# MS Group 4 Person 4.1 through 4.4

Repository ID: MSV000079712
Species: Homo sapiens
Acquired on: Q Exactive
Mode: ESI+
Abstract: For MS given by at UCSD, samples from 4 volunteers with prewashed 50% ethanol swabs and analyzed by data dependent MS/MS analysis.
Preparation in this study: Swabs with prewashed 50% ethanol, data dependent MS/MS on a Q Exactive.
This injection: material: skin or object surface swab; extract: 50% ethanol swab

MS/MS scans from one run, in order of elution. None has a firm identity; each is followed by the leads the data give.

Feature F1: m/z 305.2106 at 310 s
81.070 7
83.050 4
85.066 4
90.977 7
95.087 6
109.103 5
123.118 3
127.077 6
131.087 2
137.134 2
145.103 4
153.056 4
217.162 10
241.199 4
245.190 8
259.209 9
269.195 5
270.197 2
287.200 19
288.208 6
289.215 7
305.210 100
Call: Ion formula C19H29O3+; adduct and structure open.

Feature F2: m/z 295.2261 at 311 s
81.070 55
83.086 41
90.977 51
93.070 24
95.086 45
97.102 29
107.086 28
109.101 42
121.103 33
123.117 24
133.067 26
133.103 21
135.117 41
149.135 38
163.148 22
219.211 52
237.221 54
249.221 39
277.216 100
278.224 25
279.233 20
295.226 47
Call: Ion formula C18H31O3+; adduct and structure open. Confidence 0.93.
Peak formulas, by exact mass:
- 295.226 C18H31O3+ precursor
- 278.224 C18H30O2+•
- 249.221 C17H29O+
- 237.221 C16H29O+
- 219.211 C16H27+
- 163.148 C12H19+
- 135.117 C10H15+
- 123.117 C9H15+
- 109.101 C8H13+
- 107.086 C8H11+
- 97.102 C7H13+
- 95.086 C7H11+
- 93.070 C7H9+
- 83.086 C6H11+
- 81.070 C6H9+

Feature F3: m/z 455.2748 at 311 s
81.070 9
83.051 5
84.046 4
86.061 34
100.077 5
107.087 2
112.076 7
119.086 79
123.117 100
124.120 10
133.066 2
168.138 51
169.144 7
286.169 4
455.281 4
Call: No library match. Candidate ion formulas, none certain: C23H39N2O7+, score 0.48. Small ions: 123.117 C9H15+, 119.086 C9H11+, 112.076 C6H10NO+, 86.061 C4H8NO+, 81.070 C6H9+.

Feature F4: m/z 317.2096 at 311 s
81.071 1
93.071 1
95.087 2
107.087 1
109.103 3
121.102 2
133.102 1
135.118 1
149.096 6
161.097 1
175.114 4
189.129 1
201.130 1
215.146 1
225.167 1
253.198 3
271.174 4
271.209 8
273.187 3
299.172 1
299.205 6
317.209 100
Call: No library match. No confident formula. Small ions: 93.071 C7H9+.

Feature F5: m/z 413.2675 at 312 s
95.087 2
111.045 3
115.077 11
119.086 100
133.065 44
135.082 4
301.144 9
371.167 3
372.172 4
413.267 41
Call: Likely formula C24H38O4 ([M+Na]+, ion C24H38NaO4+). Likely class: Benzene and substituted derivatives. This scan alone may not settle the call. Confidence 0.82.
Possible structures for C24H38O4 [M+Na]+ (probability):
- Dioctyl Phthalate, CCCCCCCCOC(=O)c1ccccc1C(=O)OCCCCCCCC: 0.39
- Diisooctyl phthalate, CC(C)CCCCCOC(=O)c1ccccc1C(=O)OCCCCCC(C)C: 0.12
- CCCCCCC(C)OC(=O)c1ccccc1C(=O)OC(C)CCCCCC: 0.04
- none of these: 0.45
Peak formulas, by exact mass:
- 413.267 C24H38NaO4+ precursor
- 133.065 C9H9O+
- 119.086 C9H11+

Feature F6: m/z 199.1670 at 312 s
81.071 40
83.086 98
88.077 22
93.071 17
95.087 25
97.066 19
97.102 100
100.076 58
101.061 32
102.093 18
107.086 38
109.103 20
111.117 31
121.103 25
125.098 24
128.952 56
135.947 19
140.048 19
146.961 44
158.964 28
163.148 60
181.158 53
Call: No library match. No confident formula.

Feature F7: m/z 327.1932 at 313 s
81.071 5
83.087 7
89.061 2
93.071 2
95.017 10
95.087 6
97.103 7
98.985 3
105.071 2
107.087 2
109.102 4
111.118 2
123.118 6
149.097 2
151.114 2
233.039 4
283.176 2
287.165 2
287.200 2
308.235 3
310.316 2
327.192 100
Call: Ion formula C19H28NaO3+; adduct and structure open. Another ion of the same compound would help confirm this.

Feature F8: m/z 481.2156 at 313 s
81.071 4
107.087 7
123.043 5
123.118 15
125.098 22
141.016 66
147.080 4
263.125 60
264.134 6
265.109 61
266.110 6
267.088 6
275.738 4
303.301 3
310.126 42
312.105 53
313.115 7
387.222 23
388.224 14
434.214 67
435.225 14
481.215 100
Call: Best ion formula, uncertain: C21H34N2NaO9+.

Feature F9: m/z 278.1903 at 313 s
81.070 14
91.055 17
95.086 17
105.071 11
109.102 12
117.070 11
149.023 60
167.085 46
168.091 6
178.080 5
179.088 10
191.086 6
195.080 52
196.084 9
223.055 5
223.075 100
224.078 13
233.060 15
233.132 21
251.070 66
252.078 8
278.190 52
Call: Ion formula C20H24N+; adduct and structure open. This scan alone may not settle the call. Some main peaks are unassigned, so the spectrum may be mixed.

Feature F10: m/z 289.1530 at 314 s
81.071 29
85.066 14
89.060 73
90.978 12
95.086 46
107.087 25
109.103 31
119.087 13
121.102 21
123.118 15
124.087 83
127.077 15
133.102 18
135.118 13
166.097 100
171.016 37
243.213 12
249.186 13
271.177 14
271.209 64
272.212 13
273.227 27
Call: Best ion formula, uncertain: C12H27NaO4P+. This spectrum alone may not be enough to confirm it.

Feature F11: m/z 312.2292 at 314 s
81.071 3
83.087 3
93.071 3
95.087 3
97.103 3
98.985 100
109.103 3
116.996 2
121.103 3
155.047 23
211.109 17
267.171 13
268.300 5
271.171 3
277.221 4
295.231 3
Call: Best ion formula, uncertain: C14H35NO4P+. Likely class: Organic phosphoric acids and derivatives. Confidence 0.72.
Possible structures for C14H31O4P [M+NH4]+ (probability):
- dibutyl hexyl phosphate, CCCCCCOP(=O)(OCCCC)OCCCC: 0.11
- butyl ethyl octyl phosphate, CCCCCCCCOP(=O)(OCC)OCCCC: 0.04
- none of these: 0.85
Peak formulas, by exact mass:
- 211.109 C8H20O4P+
- 155.047 C4H12O4P+
- 98.985 H4O4P+

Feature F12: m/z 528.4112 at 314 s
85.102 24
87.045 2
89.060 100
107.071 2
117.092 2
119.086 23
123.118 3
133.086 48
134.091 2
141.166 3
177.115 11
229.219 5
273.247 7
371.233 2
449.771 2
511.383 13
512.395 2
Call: [M+NH4]+ of C26H54O9; a weak lead is CCCCCCCCCCOCCOCCOCCOCCOCCOCCOCCOCCO or something close to it. Likely class: Organooxygen compounds. Confidence 0.68.
Possible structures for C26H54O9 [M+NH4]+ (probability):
- CCCCCCCCCCOCCOCCOCCOCCOCCOCCOCCOCCO: 0.68
- none of these: 0.32
Peak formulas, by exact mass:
- 177.115 C11H15NO+•
- 133.086 C6H13O3+
- 119.086 C9H11+
- 89.060 C4H9O2+
- 85.102 C6H13+

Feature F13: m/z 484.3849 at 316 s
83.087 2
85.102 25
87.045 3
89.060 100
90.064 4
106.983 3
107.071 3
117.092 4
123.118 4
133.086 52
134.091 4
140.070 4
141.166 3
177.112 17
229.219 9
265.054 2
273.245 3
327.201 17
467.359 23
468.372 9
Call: [M+NH4]+ of C24H50O8; a weak lead is CCCCCCCCCCOCCOCCOCCOCCOCCOCCOCCO or something close to it. Likely class: Organooxygen compounds. Confidence 0.65.
Possible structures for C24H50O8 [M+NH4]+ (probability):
- CCCCCCCCCCOCCOCCOCCOCCOCCOCCOCCO: 0.65
- none of these: 0.35
Peak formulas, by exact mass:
- 467.359 C24H51O8+
- 327.201 C14H31O8+
- 177.112 C8H17O4+
- 133.086 C6H13O3+
- 123.118 C9H15+
- 89.060 C4H9O2+
- 85.102 C6H13+

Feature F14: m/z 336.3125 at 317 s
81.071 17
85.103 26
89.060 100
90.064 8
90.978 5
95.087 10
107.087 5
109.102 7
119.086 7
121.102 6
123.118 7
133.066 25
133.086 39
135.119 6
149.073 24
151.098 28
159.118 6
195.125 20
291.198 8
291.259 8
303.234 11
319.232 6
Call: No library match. No confident formula. Small ions: 151.098 C7H11N4+, 119.086 C9H11+, 109.102 C8H13+, 107.087 C8H11+, 89.060 C4H9O2+.

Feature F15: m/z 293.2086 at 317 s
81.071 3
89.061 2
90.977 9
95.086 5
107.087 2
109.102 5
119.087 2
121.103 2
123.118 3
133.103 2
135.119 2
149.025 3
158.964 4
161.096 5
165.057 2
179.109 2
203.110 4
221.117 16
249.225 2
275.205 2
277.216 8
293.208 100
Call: Best ion formula, uncertain: C16H30NaO3+. Another ion of the same compound would help confirm this.
